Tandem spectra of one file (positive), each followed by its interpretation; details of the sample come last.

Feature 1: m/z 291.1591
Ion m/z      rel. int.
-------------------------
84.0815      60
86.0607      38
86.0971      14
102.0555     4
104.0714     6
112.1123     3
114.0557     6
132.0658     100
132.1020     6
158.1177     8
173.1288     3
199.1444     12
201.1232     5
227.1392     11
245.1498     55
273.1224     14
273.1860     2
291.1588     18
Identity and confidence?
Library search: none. Formula: undetermined. Small ions: 114.0557 C5H8NO2+, 104.0714 C4H10NO2+, 86.0971 C5H12N+, 86.0607 C4H8NO+, 84.0815 C5H10N+. Observed at 118 s.

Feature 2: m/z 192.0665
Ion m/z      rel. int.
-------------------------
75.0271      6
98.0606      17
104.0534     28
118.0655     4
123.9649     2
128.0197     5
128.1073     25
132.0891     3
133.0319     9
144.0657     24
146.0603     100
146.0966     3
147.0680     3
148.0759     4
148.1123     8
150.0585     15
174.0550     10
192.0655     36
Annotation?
Tentatively 5-hydroxyindole-3-acetic acid, O=C(O)Cc1c[nH]c2ccc(O)cc12 or a related isomer (C10H9NO3, [M+H]+). Observed at 124 s.

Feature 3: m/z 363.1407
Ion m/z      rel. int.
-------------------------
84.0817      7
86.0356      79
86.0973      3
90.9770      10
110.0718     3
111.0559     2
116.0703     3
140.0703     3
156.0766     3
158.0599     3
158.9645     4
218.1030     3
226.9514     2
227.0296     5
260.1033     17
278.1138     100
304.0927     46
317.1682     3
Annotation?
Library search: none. Formula: undetermined. Small ions: 84.0817 C5H10N+. Observed at 127 s.

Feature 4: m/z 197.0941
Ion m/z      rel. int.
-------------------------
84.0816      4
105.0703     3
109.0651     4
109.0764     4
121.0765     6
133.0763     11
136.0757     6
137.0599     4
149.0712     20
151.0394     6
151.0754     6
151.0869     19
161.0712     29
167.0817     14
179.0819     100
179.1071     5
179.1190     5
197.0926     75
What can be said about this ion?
Likely formula C9H12N2O3 ([M+H]+, ion C9H13N2O3+). Estimated probability 0.89. Observed at 129 s.
Fragment ions: 109.0764 C6H9N2+; 121.0765 C7H9N2+; 133.0763 C8H9N2+; 136.0757 C8H10NO+; 137.0599 C8H9O2+; 149.0712 C8H9N2O+; 151.0394 C8H7O3+; 151.0869 C8H11N2O+; 161.0712 C9H9N2O+; 167.0817 C8H11N2O2+; 179.0819 C9H11N2O2+; 197.0926 C9H13N2O3+ (precursor)

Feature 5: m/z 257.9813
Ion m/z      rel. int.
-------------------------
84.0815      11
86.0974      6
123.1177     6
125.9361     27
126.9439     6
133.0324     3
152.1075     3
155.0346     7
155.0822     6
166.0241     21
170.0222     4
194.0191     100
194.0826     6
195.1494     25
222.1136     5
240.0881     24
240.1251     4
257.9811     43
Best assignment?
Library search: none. Formula: undetermined. Observed at 139 s.

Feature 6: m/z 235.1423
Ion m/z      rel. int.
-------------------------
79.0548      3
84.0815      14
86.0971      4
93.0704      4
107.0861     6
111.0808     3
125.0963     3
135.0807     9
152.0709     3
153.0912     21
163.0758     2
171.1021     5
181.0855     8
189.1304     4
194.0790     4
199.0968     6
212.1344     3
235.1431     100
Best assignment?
Ion formula probably C11H20N2NaO2+. This ion alone may not settle the call. Estimated probability 0.77. Observed at 143 s.
Fragment ions: 79.0548 C6H7+; 84.0815 C5H10N+; 86.0971 C5H12N+; 93.0704 C7H9+; 107.0861 C8H11+; 111.0808 C7H11O+; 125.0963 C8H13O+; 135.0807 C9H11O+; 152.0709 C8H10NO2+; 153.0912 C9H13O2+; 235.1431 C11H20N2NaO2+ (precursor)

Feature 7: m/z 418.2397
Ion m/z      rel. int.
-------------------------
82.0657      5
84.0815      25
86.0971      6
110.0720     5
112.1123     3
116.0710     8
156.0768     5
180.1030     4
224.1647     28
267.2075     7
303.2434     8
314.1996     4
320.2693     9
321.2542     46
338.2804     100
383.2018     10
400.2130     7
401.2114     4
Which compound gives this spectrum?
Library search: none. Formula: undetermined. Small ions: 116.0710 C5H10NO2+, 86.0971 C5H12N+, 84.0815 C5H10N+. Observed at 150 s.

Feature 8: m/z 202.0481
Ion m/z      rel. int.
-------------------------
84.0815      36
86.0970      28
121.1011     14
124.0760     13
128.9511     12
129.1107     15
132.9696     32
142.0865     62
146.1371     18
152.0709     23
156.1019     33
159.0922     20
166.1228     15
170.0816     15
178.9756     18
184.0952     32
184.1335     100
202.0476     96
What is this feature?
Ion formula probably C9H9NNaO3+. This ion alone may not settle the call. Much of the strong signal is not assigned to this ion. Observed at 155 s.

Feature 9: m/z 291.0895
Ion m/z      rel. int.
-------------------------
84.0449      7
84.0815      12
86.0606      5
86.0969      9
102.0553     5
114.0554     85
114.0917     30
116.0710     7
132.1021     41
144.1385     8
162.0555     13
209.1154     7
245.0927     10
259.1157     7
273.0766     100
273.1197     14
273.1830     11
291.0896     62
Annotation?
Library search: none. Formula: undetermined. Small ions: 86.0969 C5H12N+, 84.0815 C5H10N+, 84.0449 C4H6NO+. Observed at 156 s.

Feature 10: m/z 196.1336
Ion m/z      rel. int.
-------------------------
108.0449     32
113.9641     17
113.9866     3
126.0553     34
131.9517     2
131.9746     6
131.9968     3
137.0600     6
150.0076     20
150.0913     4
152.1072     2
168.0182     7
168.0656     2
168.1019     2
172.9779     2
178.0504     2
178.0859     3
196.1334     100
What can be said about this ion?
Composition C11H18NO2+; not identified further. This scan alone may not settle the call. Estimated probability 0.98. Observed at 158 s.
Fragment ions: 108.0449 C6H6NO+; 126.0553 C6H8NO2+; 137.0600 C8H9O2+; 150.0913 C9H12NO+; 152.1072 C9H14NO+; 168.1019 C9H14NO2+; 196.1334 C11H18NO2+ (precursor)

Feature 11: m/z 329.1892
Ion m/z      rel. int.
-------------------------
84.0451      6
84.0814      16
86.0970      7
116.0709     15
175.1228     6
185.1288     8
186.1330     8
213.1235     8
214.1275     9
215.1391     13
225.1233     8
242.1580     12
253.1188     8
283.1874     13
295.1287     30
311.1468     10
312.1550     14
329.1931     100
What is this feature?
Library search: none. Formula: undetermined. Small ions: 116.0709 C5H10NO2+, 86.0970 C5H12N+, 84.0814 C5H10N+, 84.0451 C4H6NO+. Observed at 159 s.

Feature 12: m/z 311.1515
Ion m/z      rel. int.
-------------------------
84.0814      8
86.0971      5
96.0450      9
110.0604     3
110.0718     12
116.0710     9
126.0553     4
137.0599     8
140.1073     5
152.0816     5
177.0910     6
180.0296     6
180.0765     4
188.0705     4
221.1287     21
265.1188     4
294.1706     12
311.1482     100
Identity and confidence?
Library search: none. Formula: undetermined. Small ions: 152.0816 C7H10N3O+, 140.1073 C8H14NO+, 126.0553 C6H8NO2+, 116.0710 C5H10NO2+, 110.0604 C6H8NO+, 96.0450 C5H6NO+, 86.0971 C5H12N+, 84.0814 C5H10N+. Observed at 160 s.

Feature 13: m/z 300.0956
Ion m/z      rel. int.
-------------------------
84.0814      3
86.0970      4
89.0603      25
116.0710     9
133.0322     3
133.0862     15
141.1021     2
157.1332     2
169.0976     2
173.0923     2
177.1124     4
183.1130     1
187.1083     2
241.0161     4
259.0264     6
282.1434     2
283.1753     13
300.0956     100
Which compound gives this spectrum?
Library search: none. Formula: undetermined. Small ions: 173.0923 C7H13N2O3+, 169.0976 C8H13N2O2+, 133.0862 C6H13O3+, 116.0710 C5H10NO2+, 89.0603 C4H9O2+, 86.0970 C5H12N+, 84.0814 C5H10N+. Observed at 165 s.

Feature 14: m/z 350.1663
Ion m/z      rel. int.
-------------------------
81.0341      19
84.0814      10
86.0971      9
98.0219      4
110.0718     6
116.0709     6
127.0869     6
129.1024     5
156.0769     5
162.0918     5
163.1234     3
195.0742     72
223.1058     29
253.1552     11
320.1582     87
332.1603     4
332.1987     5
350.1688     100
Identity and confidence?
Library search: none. Formula: undetermined. Small ions: 156.0769 C6H10N3O2+, 129.1024 C6H13N2O+, 127.0869 C6H11N2O+, 116.0709 C5H10NO2+, 86.0971 C5H12N+, 84.0814 C5H10N+, 81.0341 C5H5O+. Observed at 167 s.

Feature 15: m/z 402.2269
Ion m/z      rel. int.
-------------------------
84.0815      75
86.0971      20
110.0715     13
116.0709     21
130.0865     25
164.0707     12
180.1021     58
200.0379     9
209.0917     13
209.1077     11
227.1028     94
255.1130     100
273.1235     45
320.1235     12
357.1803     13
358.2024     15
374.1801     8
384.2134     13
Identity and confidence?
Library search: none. Formula: undetermined. Small ions: 130.0865 C6H12NO2+, 116.0709 C5H10NO2+, 110.0715 C5H8N3+, 86.0971 C5H12N+, 84.0815 C5H10N+. Observed at 168 s.

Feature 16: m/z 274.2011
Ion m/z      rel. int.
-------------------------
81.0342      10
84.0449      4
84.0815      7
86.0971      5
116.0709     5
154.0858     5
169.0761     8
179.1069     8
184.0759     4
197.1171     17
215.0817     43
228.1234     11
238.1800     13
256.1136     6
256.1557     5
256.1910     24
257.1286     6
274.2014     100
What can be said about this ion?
Ion formula probably C14H28NO4+. Estimated probability 0.60. Observed at 173 s.
Fragment ions: 81.0342 C5H5O+; 84.0449 C4H6NO+; 84.0815 C5H10N+; 86.0971 C5H12N+; 116.0709 C5H10NO2+; 179.1069 C11H15O2+; 197.1171 C11H17O3+; 238.1800 C14H24NO2+; 256.1910 C14H26NO3+; 274.2014 C14H28NO4+ (precursor)

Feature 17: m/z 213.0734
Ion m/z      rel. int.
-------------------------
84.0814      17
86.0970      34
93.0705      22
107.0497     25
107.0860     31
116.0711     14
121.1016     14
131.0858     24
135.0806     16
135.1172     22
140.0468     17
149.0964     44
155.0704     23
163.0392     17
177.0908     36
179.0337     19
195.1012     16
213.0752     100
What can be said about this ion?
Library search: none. Formula: undetermined. Observed at 176 s.

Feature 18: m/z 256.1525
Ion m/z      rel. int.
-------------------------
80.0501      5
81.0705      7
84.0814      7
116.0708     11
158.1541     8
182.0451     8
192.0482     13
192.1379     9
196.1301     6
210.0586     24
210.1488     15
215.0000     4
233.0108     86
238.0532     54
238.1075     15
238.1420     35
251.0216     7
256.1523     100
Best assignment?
Composition C11H23NNaO4+; not identified further. This ion alone may not settle the call. Observed at 176 s.

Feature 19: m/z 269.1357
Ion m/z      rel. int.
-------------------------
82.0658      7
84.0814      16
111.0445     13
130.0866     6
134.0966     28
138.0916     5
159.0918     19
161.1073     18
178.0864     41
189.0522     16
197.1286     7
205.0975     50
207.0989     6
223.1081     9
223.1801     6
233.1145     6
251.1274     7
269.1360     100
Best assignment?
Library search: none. Formula: undetermined. Mass differences fit 2 H2O to 233.1145. Small ions: 161.1073 C10H13N2+, 159.0918 C10H11N2+, 138.0916 C8H12NO+, 134.0966 C9H12N+, 130.0866 C6H12NO2+. Observed at 177 s.

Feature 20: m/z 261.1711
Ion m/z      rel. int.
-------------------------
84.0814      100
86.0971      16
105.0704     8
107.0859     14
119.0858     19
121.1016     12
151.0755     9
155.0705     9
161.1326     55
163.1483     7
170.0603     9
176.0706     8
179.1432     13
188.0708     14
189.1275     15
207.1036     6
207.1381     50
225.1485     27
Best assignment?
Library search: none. Formula: undetermined. Small ions: 86.0971 C5H12N+, 84.0814 C5H10N+. Observed at 179 s.

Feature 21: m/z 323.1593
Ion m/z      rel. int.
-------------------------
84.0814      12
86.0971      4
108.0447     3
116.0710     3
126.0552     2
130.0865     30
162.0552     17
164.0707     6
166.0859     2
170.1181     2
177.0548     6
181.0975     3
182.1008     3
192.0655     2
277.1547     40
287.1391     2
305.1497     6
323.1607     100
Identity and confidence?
Likely formula C16H22N2O5 ([M+H]+, ion C16H23N2O5+). Estimated probability 0.88. Observed at 183 s.
Fragment ions: 84.0814 C5H10N+; 86.0971 C5H12N+; 108.0447 C6H6NO+; 116.0710 C5H10NO2+; 126.0552 C6H8NO2+; 130.0865 C6H12NO2+; 162.0552 C9H8NO2+; 164.0707 C9H10NO2+; 166.0859 C9H12NO2+; 170.1181 C9H16NO2+; 177.0548 C10H9O3+; 181.0975 C9H13N2O2+; 192.0655 C10H10NO3+; 277.1547 C15H21N2O3+; 287.1391 C16H19N2O3+; 305.1497 C16H21N2O4+; 323.1607 C16H23N2O5+ (precursor)

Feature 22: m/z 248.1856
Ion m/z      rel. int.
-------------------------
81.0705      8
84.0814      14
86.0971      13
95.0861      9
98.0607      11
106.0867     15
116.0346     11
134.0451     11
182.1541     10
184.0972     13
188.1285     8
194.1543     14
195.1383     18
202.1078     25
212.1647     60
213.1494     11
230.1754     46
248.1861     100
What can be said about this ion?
Likely formula C12H25NO4 ([M+H]+, ion C12H26NO4+). Estimated probability 0.76. Observed at 188 s.
Fragment ions: 81.0705 C6H9+; 84.0814 C5H10N+; 86.0971 C5H12N+; 95.0861 C7H11+; 98.0607 C5H8NO+; 106.0867 C4H12NO2+; 116.0346 C4H6NO3+; 134.0451 C4H8NO4+; 182.1541 C11H20NO+; 188.1285 C9H18NO3+; 194.1543 C12H20NO+; 195.1383 C12H19O2+; 212.1647 C12H22NO2+; 213.1494 C12H21O3+; 230.1754 C12H24NO3+; 248.1861 C12H26NO4+ (precursor)

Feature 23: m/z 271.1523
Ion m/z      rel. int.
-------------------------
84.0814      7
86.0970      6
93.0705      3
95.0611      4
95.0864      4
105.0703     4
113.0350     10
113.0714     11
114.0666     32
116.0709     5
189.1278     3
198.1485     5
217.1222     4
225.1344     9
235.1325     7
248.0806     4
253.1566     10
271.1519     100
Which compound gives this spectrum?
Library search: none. Formula: undetermined. Mass differences fit 2 H2O to 235.1325. Small ions: 113.0714 C5H9N2O+, 105.0703 C8H9+, 95.0864 C7H11+, 95.0611 C5H7N2+, 93.0705 C7H9+, 86.0970 C5H12N+, 84.0814 C5H10N+. Observed at 192 s.

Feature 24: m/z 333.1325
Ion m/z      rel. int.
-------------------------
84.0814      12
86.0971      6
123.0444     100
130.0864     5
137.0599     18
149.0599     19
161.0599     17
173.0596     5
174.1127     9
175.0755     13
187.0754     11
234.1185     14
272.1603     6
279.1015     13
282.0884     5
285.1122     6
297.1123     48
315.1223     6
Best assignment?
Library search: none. Formula: undetermined. Mass differences fit 2 H2O to 297.1123, 3 H2O to 279.1015, C6H10O4 to 187.0754. Small ions: 123.0444 C7H7O2+, 86.0971 C5H12N+, 84.0814 C5H10N+. Observed at 207 s.

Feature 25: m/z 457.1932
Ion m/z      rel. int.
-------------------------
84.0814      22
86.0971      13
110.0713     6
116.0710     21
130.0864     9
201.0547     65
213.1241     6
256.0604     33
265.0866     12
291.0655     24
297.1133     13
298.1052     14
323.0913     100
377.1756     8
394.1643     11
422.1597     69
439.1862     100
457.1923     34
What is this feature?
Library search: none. Formula: undetermined. Small ions: 116.0710 C5H10NO2+, 110.0713 C5H8N3+, 86.0971 C5H12N+, 84.0814 C5H10N+. Observed at 207 s.

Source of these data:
Organism: Mus musculus
MS platform: Q Exactive
Study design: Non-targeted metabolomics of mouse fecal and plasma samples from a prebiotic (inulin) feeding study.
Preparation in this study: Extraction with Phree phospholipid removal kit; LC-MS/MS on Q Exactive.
Extract: Phree phospholipid removal kit
Material: feces
Treatment: inulin prebiotic
Data set: Plasma and Fecal Samples
Tags: metabolomics, plasma
